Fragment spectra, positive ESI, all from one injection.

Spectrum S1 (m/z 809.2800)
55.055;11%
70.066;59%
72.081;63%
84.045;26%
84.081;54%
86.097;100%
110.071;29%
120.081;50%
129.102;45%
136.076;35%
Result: Low-mass fragments fit 136.076 C8H10NO+, 129.102 C6H13N2O+, 120.081 C8H10N+, 110.071 C5H8N3+, 86.097 C5H12N+, 84.081 C5H10N+, 84.045 C4H6NO+, 72.081 C4H10N+, 70.066 C4H8N+, 55.055 C4H7+. Possible markers: 136.076 (tyrosine immonium), 120.081 (phenylalanine immonium), 110.071 (histidine immonium). No formula scored well. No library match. Retention 308 s.

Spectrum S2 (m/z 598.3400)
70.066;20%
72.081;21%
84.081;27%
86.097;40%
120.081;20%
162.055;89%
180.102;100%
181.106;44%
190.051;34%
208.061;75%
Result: Low-mass fragments fit 120.081 C8H10N+, 86.097 C5H12N+, 84.081 C5H10N+, 72.081 C4H10N+, 70.066 C4H8N+. Possible markers: 120.081 (phenylalanine immonium), 86.097 (leucine or isoleucine immonium), 84.081 (lysine or pipecolate immonium). No formula scored well. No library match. Retention 311 s.

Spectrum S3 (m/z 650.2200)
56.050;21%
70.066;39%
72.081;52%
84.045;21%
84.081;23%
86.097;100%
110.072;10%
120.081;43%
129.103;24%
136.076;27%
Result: Low-mass fragments fit 136.076 C8H10NO+, 129.103 C6H13N2O+, 120.081 C8H10N+, 110.072 C5H8N3+, 86.097 C5H12N+, 84.081 C5H10N+, 84.045 C4H6NO+, 72.081 C4H10N+, 70.066 C4H8N+, 56.050 C3H6N+. Possible markers: 136.076 (tyrosine immonium), 120.081 (phenylalanine immonium), 86.097 (leucine or isoleucine immonium). Candidate ion formulas, none certain: C29H36N3O14+ (score 0.36, explains 94%). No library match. Retention 312 s.

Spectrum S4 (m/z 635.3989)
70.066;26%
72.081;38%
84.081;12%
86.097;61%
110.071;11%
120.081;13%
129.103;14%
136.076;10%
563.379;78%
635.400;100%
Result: Low-mass fragments fit 129.103 C6H13N2O+, 120.081 C8H10N+, 110.071 C5H8N3+, 86.097 C5H12N+, 84.081 C5H10N+, 72.081 C4H10N+, 70.066 C4H8N+. Possible markers: 120.081 (phenylalanine immonium), 86.097 (leucine or isoleucine immonium), 84.081 (lysine or pipecolate immonium). No formula scored well. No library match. Retention 313 s.

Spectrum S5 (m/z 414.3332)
84.081;100% [C5H10N+]
95.086;5% [C7H11+]
129.102;73% [C6H13N2O+]
130.086;69% [C6H12NO2+]
147.113;56% [C6H15N2O2+]
186.125;5% [C8H16N3O2+]
204.134;21% [C8H18N3O3+]
211.207;4% [C14H27O+]
294.279;4%
414.334;84% [C22H44N3O4+ (precursor)]
Result: C22H44N3O4+; most likely C22H43N3O4 as [M+H]+. No structure assigned. Likely class: Carboxylic acids and derivatives. A better scan would help confirm this. Retention 314 s.
Chance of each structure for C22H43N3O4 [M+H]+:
  CCCCCCCCCCCCCC(=O)NCC(=O)NC(CCCCN)C(=O)O (in silico), p=19%
  none of these, p=81%

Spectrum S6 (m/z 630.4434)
59.050;93% [C3H7O+]
70.066;12%
72.081;13%
84.081;11%
86.097;18%
103.075;16% [C5H11O2+]
110.072;6%
117.091;11% [C6H13O2+]
120.081;12%
131.071;100% [C6H11O3+]
Result: Tentative composition C30H64NO12+. Retention 315 s.
Chance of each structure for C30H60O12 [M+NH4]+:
  CC(O)COC(C)COC(C)COC(C)COC(C)COC(C)COC(C)COC(C)COC(C)COC(C)C(=O)O (in silico), p=7%
  CC(O)COC(C)COC(C)COC(C)COC(C)COC(C)COC(C)COC(C)COC(C)COCCC(=O)O, p=4%
  none of these, p=89%

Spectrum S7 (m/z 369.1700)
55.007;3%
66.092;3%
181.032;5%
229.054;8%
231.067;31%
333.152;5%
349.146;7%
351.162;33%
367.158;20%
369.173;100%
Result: Likely iron adduct ion: FeC18H33O4+. Retention 317 s.

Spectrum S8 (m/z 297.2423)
67.055;53% [C5H7+]
69.070;35% [C5H9+]
81.070;100% [C6H9+]
95.086;100% [C7H11+]
107.086;28% [C8H11+]
109.101;68% [C8H13+]
123.117;40% [C9H15+]
161.133;29% [C12H17+]
279.233;74% [C18H31O2+ loss of H2O]
297.243;39% [C18H33O3+ (precursor)]
Result: A weak lead: FA 18:1;O2, C18H34O4, [M+H-H2O]+. Retention 317 s.

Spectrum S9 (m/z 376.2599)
57.070;11% [C4H9+ (*C(C)(C)C)]
209.129;8% [C11H17N2O2+]
218.130;2% [C12H16N3O+]
219.114;1% [C12H15N2O2+]
275.175;3% [C16H23N2O2+ (*c1cc(NC(=O)C(C)(C)C)cc(NC(=O)C(C)(C)C)c1)]
292.202;5% [C16H26N3O2+ (*Nc1cc(NC(=O)C(C)(C)C)cc(NC(=O)C(C)(C)C)c1)]
293.186;8% [C16H25N2O3+ loss of C5H9N]
302.187;15% [C17H24N3O2+ loss of C4H10O]
358.250;2% [C21H32N3O2+ loss of H2O]
376.260;100% [C21H34N3O3+ (precursor)]
Result: [M+H]+ of C21H33N3O3, probably CC(C)(C)C(=O)Nc1cc(NC(=O)C(C)(C)C)cc(NC(=O)C(C)(C)C)c1. Likely class: Benzene and substituted derivatives. Retention 318 s.
Chance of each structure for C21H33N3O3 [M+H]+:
  CC(C)(C)C(=O)Nc1cc(NC(=O)C(C)(C)C)cc(NC(=O)C(C)(C)C)c1, p=76%
  none of these, p=24%

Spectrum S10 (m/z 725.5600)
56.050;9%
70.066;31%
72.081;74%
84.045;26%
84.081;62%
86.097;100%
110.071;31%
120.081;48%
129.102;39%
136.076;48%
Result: Low-mass fragments fit 136.076 C8H10NO+, 129.102 C6H13N2O+, 120.081 C8H10N+, 110.071 C5H8N3+, 86.097 C5H12N+, 84.081 C5H10N+, 84.045 C4H6NO+, 72.081 C4H10N+, 70.066 C4H8N+, 56.050 C3H6N+. Possible markers: 136.076 (tyrosine immonium), 120.081 (phenylalanine immonium), 110.071 (histidine immonium). No formula scored well. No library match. Retention 319 s.

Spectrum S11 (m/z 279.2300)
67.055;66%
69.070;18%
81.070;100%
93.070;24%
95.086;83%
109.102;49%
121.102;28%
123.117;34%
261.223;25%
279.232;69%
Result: Low-mass fragments fit 123.117 C9H15+, 69.070 C5H9+, 67.055 C5H7+. Candidate ion formulas, none certain: C16H32NaO2+ (score 0.14, explains 86%). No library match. Retention 320 s.

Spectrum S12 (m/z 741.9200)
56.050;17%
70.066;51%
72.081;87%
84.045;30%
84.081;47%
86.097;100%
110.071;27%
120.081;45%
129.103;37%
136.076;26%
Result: Low-mass fragments fit 136.076 C8H10NO+, 129.103 C6H13N2O+, 120.081 C8H10N+, 110.071 C5H8N3+, 86.097 C5H12N+, 84.081 C5H10N+, 84.045 C4H6NO+, 72.081 C4H10N+, 70.066 C4H8N+, 56.050 C3H6N+. Possible markers: 136.076 (tyrosine immonium), 120.081 (phenylalanine immonium), 110.071 (histidine immonium). No formula scored well. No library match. Retention 323 s.

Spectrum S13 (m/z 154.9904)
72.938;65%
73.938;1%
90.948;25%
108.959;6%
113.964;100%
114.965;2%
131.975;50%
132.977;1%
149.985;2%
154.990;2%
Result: Reads as inorganic or metal-containing ion. Retention 323 s.

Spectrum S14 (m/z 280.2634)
56.050;11% [C3H6N+]
67.055;12% [C5H7+]
69.070;11% [C5H9+]
81.070;16% [C6H9+]
83.086;8% [C6H11+]
95.086;17% [C7H11+]
109.102;9% [C8H13+]
250.253;9% [C17H32N+ loss of CH2O]
262.254;11% [C18H32N+ loss of H2O]
280.264;100% [C18H34NO+ (precursor)]
Result: A weak lead: SPB 18:2;O2, C18H35NO2, [M+H-H2O]+. Retention 324 s.

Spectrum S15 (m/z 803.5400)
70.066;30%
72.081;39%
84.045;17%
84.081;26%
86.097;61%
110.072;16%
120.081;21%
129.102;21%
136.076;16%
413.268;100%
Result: Low-mass fragments fit 136.076 C8H10NO+, 120.081 C8H10N+, 110.072 C5H8N3+, 86.097 C5H12N+, 84.081 C5H10N+, 84.045 C4H6NO+, 72.081 C4H10N+, 70.066 C4H8N+. Possible markers: 136.076 (tyrosine immonium), 120.081 (phenylalanine immonium), 110.072 (histidine immonium). No formula scored well. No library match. Retention 324 s.

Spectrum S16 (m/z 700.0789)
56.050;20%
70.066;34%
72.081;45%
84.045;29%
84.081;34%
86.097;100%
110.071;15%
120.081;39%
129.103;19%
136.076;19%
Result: Low-mass fragments fit 136.076 C8H10NO+, 129.103 C6H13N2O+, 120.081 C8H10N+, 110.071 C5H8N3+, 86.097 C5H12N+, 84.081 C5H10N+, 84.045 C4H6NO+, 72.081 C4H10N+, 70.066 C4H8N+, 56.050 C3H6N+. Possible markers: 136.076 (tyrosine immonium), 120.081 (phenylalanine immonium), 110.071 (histidine immonium). No formula scored well. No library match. Retention 324 s.

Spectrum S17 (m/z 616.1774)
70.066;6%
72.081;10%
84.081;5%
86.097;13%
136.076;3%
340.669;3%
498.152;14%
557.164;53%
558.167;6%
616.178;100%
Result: Low-mass fragments fit 136.076 C8H10NO+, 86.097 C5H12N+, 84.081 C5H10N+, 72.081 C4H10N+, 70.066 C4H8N+. Possible markers: 86.097 (leucine or isoleucine immonium). No formula scored well. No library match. Retention 325 s.

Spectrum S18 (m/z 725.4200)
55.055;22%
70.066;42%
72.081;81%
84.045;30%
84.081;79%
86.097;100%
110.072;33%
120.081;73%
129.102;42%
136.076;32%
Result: Low-mass fragments fit 136.076 C8H10NO+, 129.102 C6H13N2O+, 120.081 C8H10N+, 110.072 C5H8N3+, 86.097 C5H12N+, 84.081 C5H10N+, 84.045 C4H6NO+, 72.081 C4H10N+, 70.066 C4H8N+, 55.055 C4H7+. Possible markers: 136.076 (tyrosine immonium), 120.081 (phenylalanine immonium), 110.072 (histidine immonium). No formula scored well. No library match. Retention 325 s.

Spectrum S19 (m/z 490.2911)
71.086;6% [C5H11+]
81.070;5% [C6H9+]
85.101;5% [C6H13+]
86.097;36% [C5H12N+]
104.107;27% [C5H14NO+]
146.982;100% [C2H5NaO4P+]
184.074;11%
285.242;46% [C17H33O3+]
431.217;41% [C19H37NaO7P+ loss of C3H9N]
490.292;21% [C22H46NNaO7P+ (precursor)]
Result: A weak lead: LPC 14:0, C22H46NO7P, [M+Na]+. Retention 330 s.

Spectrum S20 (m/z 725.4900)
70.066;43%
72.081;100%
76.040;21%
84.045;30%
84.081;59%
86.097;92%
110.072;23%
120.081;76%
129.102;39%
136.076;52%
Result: Low-mass fragments fit 136.076 C8H10NO+, 129.102 C6H13N2O+, 120.081 C8H10N+, 110.072 C5H8N3+, 86.097 C5H12N+, 84.081 C5H10N+, 84.045 C4H6NO+, 76.040 C2H6NO2+, 72.081 C4H10N+, 70.066 C4H8N+. Possible markers: 136.076 (tyrosine immonium), 120.081 (phenylalanine immonium), 110.072 (histidine immonium). Candidate ion formulas, none certain: C46H65N2O5+ (score 0.17, explains 86%). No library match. Retention 331 s.

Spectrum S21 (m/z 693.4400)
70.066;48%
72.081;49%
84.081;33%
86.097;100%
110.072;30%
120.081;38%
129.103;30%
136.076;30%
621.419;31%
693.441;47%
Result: Low-mass fragments fit 136.076 C8H10NO+, 129.103 C6H13N2O+, 120.081 C8H10N+, 110.072 C5H8N3+, 86.097 C5H12N+, 84.081 C5H10N+, 72.081 C4H10N+, 70.066 C4H8N+. Possible markers: 136.076 (tyrosine immonium), 120.081 (phenylalanine immonium), 110.072 (histidine immonium). No formula scored well. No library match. Retention 332 s.

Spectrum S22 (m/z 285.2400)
57.034;8% [C3H5O+]
57.070;35% [C4H9+]
67.055;10% [C5H7+]
69.071;11% [C5H9+]
71.086;29% [C5H11+]
81.070;9% [C6H9+]
85.101;13% [C6H13+]
95.086;31% [C7H11+]
97.101;8% [C7H13+]
285.244;100% [C17H33O3+ (precursor)]
Result: Tentative composition C17H33O3+. Retention 334 s.

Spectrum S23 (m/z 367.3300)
72.081;65% [C4H10N+]
81.070;7% [C6H9+]
98.060;6% [C5H8NO+]
138.055;6% [C7H8NO2+]
139.059;5%
278.186;5%
340.896;4%
350.307;92% [C22H40NO2+ loss of NH3]
367.333;100% [C22H43N2O2+ (precursor)]
Result: A weak lead: FA 18:2;O amide of putrescine, C22H42N2O2, [M+H]+. Retention 335 s.

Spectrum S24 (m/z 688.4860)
59.050;94% [C3H7O+]
70.066;26%
72.081;23%
84.081;19%
86.097;44%
103.076;16% [C5H11O2+]
117.092;14% [C6H13O2+]
129.103;8%
131.071;100% [C6H11O3+]
136.076;22%
Result: Composition C33H70NO13+; not identified further. A better scan would help confirm this. Retention 335 s.

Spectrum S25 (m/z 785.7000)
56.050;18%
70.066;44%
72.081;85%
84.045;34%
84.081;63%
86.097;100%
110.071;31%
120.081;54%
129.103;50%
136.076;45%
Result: Low-mass fragments fit 129.103 C6H13N2O+, 120.081 C8H10N+, 110.071 C5H8N3+, 86.097 C5H12N+, 84.081 C5H10N+, 84.045 C4H6NO+, 72.081 C4H10N+, 70.066 C4H8N+, 56.050 C3H6N+. Possible markers: 120.081 (phenylalanine immonium), 110.071 (histidine immonium), 86.097 (leucine or isoleucine immonium). No formula scored well. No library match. Retention 339 s.

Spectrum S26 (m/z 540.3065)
86.097;20% [C5H12N+]
93.070;2%
95.086;3%
104.107;100% [C5H14NO+]
105.111;2%
146.982;20% [C2H5NaO4P+]
335.259;2%
481.234;29% [C23H39NaO7P+ loss of C3H9N]
482.238;3%
540.309;4% [C26H48NNaO7P+ (precursor)]
Result: C26H48NNaO7P+; most likely C26H48NO7P as [M+Na]+. No structure assigned. Likely class: Glycerophospholipids. Retention 343 s.

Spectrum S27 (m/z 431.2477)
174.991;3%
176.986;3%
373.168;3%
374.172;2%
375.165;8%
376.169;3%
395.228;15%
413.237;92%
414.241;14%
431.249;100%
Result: Mass differences fit H2O to 413.237, 2 H2O to 395.228. No formula scored well. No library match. Retention 343 s.

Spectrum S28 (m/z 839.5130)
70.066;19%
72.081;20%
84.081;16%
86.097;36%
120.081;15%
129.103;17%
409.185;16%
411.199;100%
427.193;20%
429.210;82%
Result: Low-mass fragments fit 129.103 C6H13N2O+, 120.081 C8H10N+, 86.097 C5H12N+, 84.081 C5H10N+, 72.081 C4H10N+, 70.066 C4H8N+. Possible markers: 86.097 (leucine or isoleucine immonium), 84.081 (lysine or pipecolate immonium), 70.066 (proline immonium). No formula scored well. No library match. Retention 343 s.

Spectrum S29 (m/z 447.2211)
78.046;6%
174.991;9%
260.114;6%
391.179;31%
407.167;11%
409.186;26%
410.193;15%
411.198;100% [C26H24FN4+ loss of 2 H2O]
427.193;12%
429.210;70% [C26H26FN4O+ loss of H2O]
Result: Tentative composition C26H28FN4O2+. A better scan would help confirm this. Retention 343 s.

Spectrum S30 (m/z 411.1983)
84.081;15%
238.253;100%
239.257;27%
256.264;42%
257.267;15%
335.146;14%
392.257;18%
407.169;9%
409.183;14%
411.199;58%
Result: Low-mass fragments fit 84.081 C5H10N+. Possible markers: 84.081 (lysine or pipecolate immonium). Candidate ion formulas, none certain: C17H35N2O5S2+ (score 0.12, explains 60%). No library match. Retention 344 s.

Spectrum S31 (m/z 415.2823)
119.086;25% [C9H11+]
120.089;1%
415.283;100% [C24H40NaO4+ (precursor)]
Result: C24H40NaO4+; most likely C24H40O4 as [M+Na]+. No structure assigned. Retention 344 s.
Chance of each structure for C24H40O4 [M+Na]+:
  Deoxycholic acid, CC(CCC(=O)O)C1CCC2C3CCC4CC(O)CCC4(C)C3CC(O)C12C, p=10%
  CCCCC(C)CC(O)C=CC1C(O)CC2C=C(CCCCC(=O)OC)CC21, p=5%
  Hyodeoxycholic acid, CC(CCC(=O)O)C1CCC2C3CC(O)C4CC(O)CCC4(C)C3CCC12C, p=5%
  ChenoDeoxyCholic acid, CC(CCC(=O)O)C1CCC2C3C(O)CC4CC(O)CCC4(C)C3CCC12C, p=3%
  COC(=O)CC(C)C1CCC2C3C(O)CC4CC(O)CCC4(C)C3CCC12C, p=3%
  none of these, p=74%

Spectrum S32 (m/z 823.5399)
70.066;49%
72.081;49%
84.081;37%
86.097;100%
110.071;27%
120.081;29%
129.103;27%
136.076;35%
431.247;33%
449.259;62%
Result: Low-mass fragments fit 136.076 C8H10NO+, 129.103 C6H13N2O+, 120.081 C8H10N+, 110.071 C5H8N3+, 86.097 C5H12N+, 84.081 C5H10N+, 72.081 C4H10N+, 70.066 C4H8N+. Possible markers: 136.076 (tyrosine immonium), 120.081 (phenylalanine immonium), 110.071 (histidine immonium). No formula scored well. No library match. Retention 345 s.

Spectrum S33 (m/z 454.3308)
60.081;4%
62.061;1%
86.097;10% [C5H12N+]
104.107;100% [C5H14NO+]
105.110;2%
125.000;6% [C2H6O4P+]
184.074;13% [C5H15NO4P+]
312.261;5%
454.332;10% [C22H49NO6P+ (precursor)]
Result: Probably LPC O-14:0, C22H48NO6P, as [M+H]+. Retention 346 s.

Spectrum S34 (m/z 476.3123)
86.097;46% [C5H12N+]
91.926;4%
104.107;100% [C5H14NO+]
125.000;5%
146.982;5% [C2H5NaO4P+]
163.016;6%
378.458;4%
417.239;65% [C19H39NaO6P+ loss of C3H9N]
435.186;5%
476.314;29% [C22H48NNaO6P+ (precursor)]
Result: Probably LPC O-14:0, C22H48NO6P, as [M+Na]+. Retention 346 s.

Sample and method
Source: Mus musculus
MS platform: Q Exactive
Preparation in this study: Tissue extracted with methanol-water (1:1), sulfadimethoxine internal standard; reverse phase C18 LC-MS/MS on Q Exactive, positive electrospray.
Extract: methanol-water (1:1)
Material: caecum
Method: reverse phase C18, positive ESI, Q Exactive
Data set: ABX 3D Mouse Plates 1-16
